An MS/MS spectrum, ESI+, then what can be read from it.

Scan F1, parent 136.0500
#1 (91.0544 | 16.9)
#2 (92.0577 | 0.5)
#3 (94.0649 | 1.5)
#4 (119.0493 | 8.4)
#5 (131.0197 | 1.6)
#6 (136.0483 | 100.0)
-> No confident match or formula. tR 0.3 min.

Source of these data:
Source: Mus musculus
Acquired on: Q Exactive
Time: day 64
Material: blood plasma
Social defeat: no (home cage control)
Latitude and longitude as deposited: 40.10 N, 107.25 W
Method: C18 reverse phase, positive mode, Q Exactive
Strain: C57BL/6N
Setting: normal light:dark cycle
Treatment: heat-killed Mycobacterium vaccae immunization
Title: ONR Primary - plasma
Keywords: GNPS, sleep, metabolomics
